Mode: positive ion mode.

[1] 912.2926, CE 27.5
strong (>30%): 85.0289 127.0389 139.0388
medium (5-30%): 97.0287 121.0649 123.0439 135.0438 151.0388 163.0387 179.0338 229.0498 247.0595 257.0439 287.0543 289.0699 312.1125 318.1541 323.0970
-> By mass alone: 151.0388 C8H7O3+, 139.0388 C7H7O3+, 127.0389 C6H7O3+, 123.0439 C7H7O2+, 121.0649 C8H9O+, 97.0287 C5H5O2+, 85.0289 C4H5O2+.

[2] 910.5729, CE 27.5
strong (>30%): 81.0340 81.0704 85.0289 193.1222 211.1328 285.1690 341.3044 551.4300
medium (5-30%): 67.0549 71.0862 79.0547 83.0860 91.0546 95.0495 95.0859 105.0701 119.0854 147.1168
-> Ion C45H84NO17+, likely [M+NH4]+ of C45H80O17; structure open. Confidence 0.81.
Peak formulas, by exact mass: 67.0549 = C5H7+ | 71.0862 = C5H11+ | 79.0547 = C6H7+ | 81.0340 = C5H5O+ | 81.0704 = C6H9+ | 83.0860 = C6H11+ | 85.0289 = C4H5O2+ | 91.0546 = C7H7+ | 95.0495 = C6H7O+ | 95.0859 = C7H11+ | 105.0701 = C8H9+ | 119.0854 = C9H11+ | 147.1168 = C11H15+ | 193.1222 = C12H17O2+ | 211.1328 = C12H19O3+ | 341.3044 = C21H41O3+ | 551.4300 = C33H59O6+

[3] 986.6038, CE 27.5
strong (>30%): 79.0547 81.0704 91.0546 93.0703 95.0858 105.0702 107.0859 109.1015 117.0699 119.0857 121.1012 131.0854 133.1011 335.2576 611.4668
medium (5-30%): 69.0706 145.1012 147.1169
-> By mass alone: 147.1169 C11H15+, 145.1012 C11H13+, 133.1011 C10H13+, 131.0854 C10H11+, 121.1012 C9H13+, 119.0857 C9H11+, 117.0699 C9H9+, 109.1015 C8H13+, 107.0859 C8H11+, 105.0702 C8H9+, 95.0858 C7H11+, 93.0703 C7H9+, 91.0546 C7H7+, 81.0704 C6H9+, 79.0547 C6H7+. Possible markers: 91.0546 (benzyl or tropylium).

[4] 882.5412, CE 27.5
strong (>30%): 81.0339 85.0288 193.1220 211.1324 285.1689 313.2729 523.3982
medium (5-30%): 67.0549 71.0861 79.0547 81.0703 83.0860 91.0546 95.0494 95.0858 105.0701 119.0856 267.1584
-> Ion C43H80NO17+, likely [M+NH4]+ of C43H76O17; structure open. Confidence 0.81.
Peak formulas, by exact mass: 67.0549 = C5H7+ | 71.0861 = C5H11+ | 79.0547 = C6H7+ | 81.0339 = C5H5O+ | 81.0703 = C6H9+ | 83.0860 = C6H11+ | 85.0288 = C4H5O2+ | 91.0546 = C7H7+ | 95.0494 = C6H7O+ | 95.0858 = C7H11+ | 105.0701 = C8H9+ | 119.0856 = C9H11+ | 193.1220 = C12H17O2+ | 211.1324 = C12H19O3+

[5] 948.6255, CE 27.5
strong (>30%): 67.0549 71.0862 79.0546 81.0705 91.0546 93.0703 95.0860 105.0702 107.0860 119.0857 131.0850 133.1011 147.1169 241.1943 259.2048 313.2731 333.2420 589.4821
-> By mass alone: 147.1169 C11H15+, 133.1011 C10H13+, 119.0857 C9H11+, 107.0860 C8H11+, 105.0702 C8H9+, 95.0860 C7H11+, 93.0703 C7H9+, 91.0546 C7H7+, 81.0705 C6H9+, 79.0546 C6H7+, 71.0862 C5H11+. Possible markers: 91.0546 (benzyl or tropylium).

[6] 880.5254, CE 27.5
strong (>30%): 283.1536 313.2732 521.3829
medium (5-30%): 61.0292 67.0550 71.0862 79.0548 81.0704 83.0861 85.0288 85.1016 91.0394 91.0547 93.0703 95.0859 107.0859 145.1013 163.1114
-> Ion C43H78NO17+, likely [M+NH4]+ of C43H74O17; structure open. Confidence 0.77.
Peak formulas, by exact mass: 61.0292 = C2H5O2+ | 67.0550 = C5H7+ | 71.0862 = C5H11+ | 79.0548 = C6H7+ | 81.0704 = C6H9+ | 83.0861 = C6H11+ | 85.0288 = C4H5O2+ | 85.1016 = C6H13+ | 91.0394 = C3H7O3+ | 91.0547 = C7H7+ | 93.0703 = C7H9+ | 95.0859 = C7H11+ | 107.0859 = C8H11+ | 145.1013 = C11H13+ | 163.1114 = C11H15O+ | 283.1536 = C15H23O5+ | 313.2732 = C19H37O3+ | 521.3829 = C31H53O6+

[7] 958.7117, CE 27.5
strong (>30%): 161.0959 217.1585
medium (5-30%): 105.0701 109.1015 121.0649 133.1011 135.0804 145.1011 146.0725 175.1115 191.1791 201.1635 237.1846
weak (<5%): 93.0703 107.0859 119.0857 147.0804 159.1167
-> By mass alone: 161.0959 C11H13O+, 145.1011 C11H13+, 135.0804 C9H11O+, 133.1011 C10H13+, 121.0649 C8H9O+, 109.1015 C8H13+, 105.0701 C8H9+.

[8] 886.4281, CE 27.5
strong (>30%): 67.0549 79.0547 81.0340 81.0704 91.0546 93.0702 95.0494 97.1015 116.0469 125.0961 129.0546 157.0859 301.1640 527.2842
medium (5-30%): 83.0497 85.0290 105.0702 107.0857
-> Ion formula probably C39H68NO21+.
Peak formulas, by exact mass: 67.0549 = C5H7+ | 79.0547 = C6H7+ | 81.0340 = C5H5O+ | 81.0704 = C6H9+ | 83.0497 = C5H7O+ | 85.0290 = C4H5O2+ | 91.0546 = C7H7+ | 93.0702 = C7H9+ | 95.0494 = C6H7O+ | 97.1015 = C7H13+ | 105.0702 = C8H9+ | 107.0857 = C8H11+ | 125.0961 = C8H13O+ | 129.0546 = C6H9O3+ | 157.0859 = C8H13O3+ | 301.1640 = C15H25O6+ | 527.2842 = C27H43O10+

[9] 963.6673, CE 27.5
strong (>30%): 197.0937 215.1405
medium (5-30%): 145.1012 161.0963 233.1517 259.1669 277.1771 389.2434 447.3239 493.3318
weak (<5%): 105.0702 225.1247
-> Ion formula probably C60H92NaO8+. Confidence 0.59.
Peak formulas, by exact mass: 145.1012 = C11H13+ | 161.0963 = C11H13O+ | 197.0937 = C12H14NaO+ | 215.1405 = C13H20NaO+ | 233.1517 = C13H22NaO2+ | 259.1669 = C15H24NaO2+ | 277.1771 = C15H26NaO3+ | 447.3239 = C29H44NaO2+ | 493.3318 = C32H45O4+

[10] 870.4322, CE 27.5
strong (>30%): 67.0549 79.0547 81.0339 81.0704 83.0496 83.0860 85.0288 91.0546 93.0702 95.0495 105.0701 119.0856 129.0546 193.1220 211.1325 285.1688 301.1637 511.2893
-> Ion formula probably C39H68NO20+.
Peak formulas, by exact mass: 67.0549 = C5H7+ | 79.0547 = C6H7+ | 81.0339 = C5H5O+ | 81.0704 = C6H9+ | 83.0496 = C5H7O+ | 83.0860 = C6H11+ | 85.0288 = C4H5O2+ | 91.0546 = C7H7+ | 93.0702 = C7H9+ | 95.0495 = C6H7O+ | 105.0701 = C8H9+ | 119.0856 = C9H11+ | 129.0546 = C6H9O3+ | 193.1220 = C12H17O2+ | 211.1325 = C12H19O3+ | 511.2893 = C27H43O9+

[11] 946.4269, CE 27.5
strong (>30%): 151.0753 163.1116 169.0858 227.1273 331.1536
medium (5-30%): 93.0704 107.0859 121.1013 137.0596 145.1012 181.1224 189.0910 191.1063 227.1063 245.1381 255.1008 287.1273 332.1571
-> By mass alone: 163.1116 C11H15O+, 145.1012 C11H13+, 121.1013 C9H13+, 107.0859 C8H11+, 93.0704 C7H9+.

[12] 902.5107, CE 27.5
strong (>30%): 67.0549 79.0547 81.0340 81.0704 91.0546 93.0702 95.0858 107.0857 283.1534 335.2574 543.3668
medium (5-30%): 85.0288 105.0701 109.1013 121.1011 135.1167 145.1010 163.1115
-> Ion C45H76NO17+, likely [M+NH4]+ of C45H72O17; structure open. Confidence 0.94.
Peak formulas, by exact mass: 67.0549 = C5H7+ | 79.0547 = C6H7+ | 81.0340 = C5H5O+ | 81.0704 = C6H9+ | 85.0288 = C4H5O2+ | 91.0546 = C7H7+ | 93.0702 = C7H9+ | 95.0858 = C7H11+ | 105.0701 = C8H9+ | 107.0857 = C8H11+ | 109.1013 = C8H13+ | 121.1011 = C9H13+ | 135.1167 = C10H15+ | 145.1010 = C11H13+ | 163.1115 = C11H15O+ | 335.2574 = C21H35O3+

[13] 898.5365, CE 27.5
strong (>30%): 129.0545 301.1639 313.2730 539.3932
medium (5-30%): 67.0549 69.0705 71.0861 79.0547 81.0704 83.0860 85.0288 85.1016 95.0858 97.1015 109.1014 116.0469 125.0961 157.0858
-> Ion C43H80NO18+, likely [M+NH4]+ of C43H76O18; structure open. Confidence 0.90.
Peak formulas, by exact mass: 67.0549 = C5H7+ | 69.0705 = C5H9+ | 71.0861 = C5H11+ | 79.0547 = C6H7+ | 81.0704 = C6H9+ | 83.0860 = C6H11+ | 85.0288 = C4H5O2+ | 85.1016 = C6H13+ | 95.0858 = C7H11+ | 97.1015 = C7H13+ | 109.1014 = C8H13+ | 125.0961 = C8H13O+ | 129.0545 = C6H9O3+ | 157.0858 = C8H13O3+ | 539.3932 = C31H55O7+

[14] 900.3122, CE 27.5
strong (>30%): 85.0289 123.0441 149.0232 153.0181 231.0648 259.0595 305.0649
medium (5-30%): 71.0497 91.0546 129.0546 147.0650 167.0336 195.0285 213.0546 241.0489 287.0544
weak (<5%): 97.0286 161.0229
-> Ion formula probably C40H54NO22+. Confidence 0.59.
Peak formulas, by exact mass: 71.0497 = C4H7O+ | 85.0289 = C4H5O2+ | 91.0546 = C7H7+ | 97.0286 = C5H5O2+ | 123.0441 = C7H7O2+ | 129.0546 = C6H9O3+ | 147.0650 = C6H11O4+ | 149.0232 = C8H5O3+ | 153.0181 = C7H5O4+ | 161.0229 = C9H5O3+ | 167.0336 = C8H7O4+ | 195.0285 = C9H7O5+ | 213.0546 = C13H9O3+ | 231.0648 = C13H11O4+ | 259.0595 = C14H11O5+

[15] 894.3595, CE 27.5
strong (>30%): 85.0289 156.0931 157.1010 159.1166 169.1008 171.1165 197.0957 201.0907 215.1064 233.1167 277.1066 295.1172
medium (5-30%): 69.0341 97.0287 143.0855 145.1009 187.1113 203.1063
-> By mass alone: 171.1165 C13H15+, 159.1166 C12H15+, 157.1010 C12H13+, 145.1009 C11H13+, 143.0855 C11H11+, 97.0287 C5H5O2+, 85.0289 C4H5O2+, 69.0341 C4H5O+.

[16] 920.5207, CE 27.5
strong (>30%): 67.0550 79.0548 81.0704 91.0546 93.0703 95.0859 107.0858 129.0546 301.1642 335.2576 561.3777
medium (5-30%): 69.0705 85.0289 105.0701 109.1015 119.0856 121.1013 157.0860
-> Ion formula probably C45H78NO18+. Confidence 0.63.
Peak formulas, by exact mass: 67.0550 = C5H7+ | 69.0705 = C5H9+ | 79.0548 = C6H7+ | 81.0704 = C6H9+ | 85.0289 = C4H5O2+ | 91.0546 = C7H7+ | 93.0703 = C7H9+ | 95.0859 = C7H11+ | 105.0701 = C8H9+ | 107.0858 = C8H11+ | 109.1015 = C8H13+ | 119.0856 = C9H11+ | 121.1013 = C9H13+ | 129.0546 = C6H9O3+ | 157.0860 = C8H13O3+ | 301.1642 = C15H25O6+ | 335.2576 = C21H35O3+ | 561.3777 = C33H53O7+

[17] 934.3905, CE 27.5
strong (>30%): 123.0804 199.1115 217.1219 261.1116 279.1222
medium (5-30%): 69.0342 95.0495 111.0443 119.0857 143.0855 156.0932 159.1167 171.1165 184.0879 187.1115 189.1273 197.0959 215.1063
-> By mass alone: 159.1167 C12H15+, 143.0855 C11H11+, 123.0804 C8H11O+, 119.0857 C9H11+, 111.0443 C6H7O2+, 95.0495 C6H7O+.

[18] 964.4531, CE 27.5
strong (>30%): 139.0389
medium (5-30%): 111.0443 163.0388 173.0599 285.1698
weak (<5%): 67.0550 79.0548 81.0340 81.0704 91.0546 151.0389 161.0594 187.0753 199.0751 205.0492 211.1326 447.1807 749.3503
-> By mass alone: 139.0389 C7H7O3+, 111.0443 C6H7O2+.

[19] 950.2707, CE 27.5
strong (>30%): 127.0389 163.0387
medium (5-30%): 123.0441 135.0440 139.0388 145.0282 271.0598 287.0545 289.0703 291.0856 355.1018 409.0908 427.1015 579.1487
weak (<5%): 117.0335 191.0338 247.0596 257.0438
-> Ion formula probably C46H48NO21+. Confidence 0.78.
Peak formulas, by exact mass: 117.0335 = C8H5O+ | 123.0441 = C7H7O2+ | 127.0389 = C6H7O3+ | 135.0440 = C8H7O2+ | 139.0388 = C7H7O3+ | 145.0282 = C9H5O2+ | 163.0387 = C9H7O3+ | 191.0338 = C10H7O4+ | 247.0596 = C13H11O5+ | 271.0598 = C15H11O5+ | 287.0545 = C15H11O6+ | 289.0703 = C15H13O6+ | 355.1018 = C16H19O9+ | 427.1015 = C22H19O9+ | 579.1487 = C30H27O12+

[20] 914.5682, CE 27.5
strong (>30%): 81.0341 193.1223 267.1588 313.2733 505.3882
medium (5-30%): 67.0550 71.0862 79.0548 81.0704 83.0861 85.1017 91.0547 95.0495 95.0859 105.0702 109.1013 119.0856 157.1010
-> By mass alone: 157.1010 C12H13+, 119.0856 C9H11+, 109.1013 C8H13+, 105.0702 C8H9+, 95.0859 C7H11+, 95.0495 C6H7O+, 91.0547 C7H7+, 85.1017 C6H13+, 83.0861 C6H11+, 81.0704 C6H9+, 81.0341 C5H5O+, 79.0548 C6H7+, 71.0862 C5H11+. Possible markers: 91.0547 (benzyl or tropylium).

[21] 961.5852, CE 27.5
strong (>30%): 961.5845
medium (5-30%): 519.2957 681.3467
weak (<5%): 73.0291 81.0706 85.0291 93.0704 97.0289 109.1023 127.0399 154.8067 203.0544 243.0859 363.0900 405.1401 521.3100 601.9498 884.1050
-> By mass alone: 97.0289 C5H5O2+, 93.0704 C7H9+, 73.0291 C3H5O2+.

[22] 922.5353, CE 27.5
strong (>30%): 67.0549 79.0548 81.0340 81.0704 91.0546 93.0702 95.0495 95.0859 105.0703 107.0858 119.0857 267.1584 335.2578 527.3723 545.3828
medium (5-30%): 121.1012 131.0854 193.1221
-> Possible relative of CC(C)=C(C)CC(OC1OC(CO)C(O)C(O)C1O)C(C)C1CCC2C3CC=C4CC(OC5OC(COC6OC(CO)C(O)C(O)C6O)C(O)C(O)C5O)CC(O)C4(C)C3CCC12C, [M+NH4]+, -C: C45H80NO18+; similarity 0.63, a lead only. By mass alone: 131.0854 C10H11+, 121.1012 C9H13+, 119.0857 C9H11+, 107.0858 C8H11+, 105.0703 C8H9+, 95.0859 C7H11+, 95.0495 C6H7O+, 93.0702 C7H9+, 91.0546 C7H7+, 81.0704 C6H9+, 81.0340 C5H5O+, 79.0548 C6H7+. Possible markers: 91.0546 (benzyl or tropylium).

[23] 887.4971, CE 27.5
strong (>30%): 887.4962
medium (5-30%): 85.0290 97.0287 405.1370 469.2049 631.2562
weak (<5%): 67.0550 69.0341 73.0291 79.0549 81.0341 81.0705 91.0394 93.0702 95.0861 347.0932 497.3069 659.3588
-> Ion C43H76NaO17+, likely [M+Na]+ of C43H76O17; structure open. Confidence 0.76.
Peak formulas, by exact mass: 67.0550 = C5H7+ | 69.0341 = C4H5O+ | 73.0291 = C3H5O2+ | 79.0549 = C6H7+ | 81.0341 = C5H5O+ | 81.0705 = C6H9+ | 85.0290 = C4H5O2+ | 91.0394 = C3H7O3+ | 93.0702 = C7H9+ | 95.0861 = C7H11+ | 97.0287 = C5H5O2+ | 405.1370 = C15H26NaO11+ | 469.2049 = C21H34NaO10+ | 631.2562 = C27H44NaO15+ | 887.4962 = C43H76NaO17+ (precursor)

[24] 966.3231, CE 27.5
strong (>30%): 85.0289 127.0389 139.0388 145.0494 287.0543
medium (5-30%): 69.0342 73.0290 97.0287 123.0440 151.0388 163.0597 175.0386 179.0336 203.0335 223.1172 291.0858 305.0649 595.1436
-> By mass alone: 151.0388 C8H7O3+, 139.0388 C7H7O3+, 127.0389 C6H7O3+, 123.0440 C7H7O2+, 97.0287 C5H5O2+, 85.0289 C4H5O2+, 73.0290 C3H5O2+, 69.0342 C4H5O+.

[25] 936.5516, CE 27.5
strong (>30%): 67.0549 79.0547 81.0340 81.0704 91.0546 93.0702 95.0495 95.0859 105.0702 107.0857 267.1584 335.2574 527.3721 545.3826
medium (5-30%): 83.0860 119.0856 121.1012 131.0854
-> By mass alone: 131.0854 C10H11+, 121.1012 C9H13+, 119.0856 C9H11+, 107.0857 C8H11+, 105.0702 C8H9+, 95.0859 C7H11+, 95.0495 C6H7O+, 93.0702 C7H9+, 91.0546 C7H7+, 83.0860 C6H11+, 81.0704 C6H9+, 81.0340 C5H5O+, 79.0547 C6H7+. Possible markers: 91.0546 (benzyl or tropylium).

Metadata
Study organism: Illicium henryi
Instrument: Q Exactive
Title: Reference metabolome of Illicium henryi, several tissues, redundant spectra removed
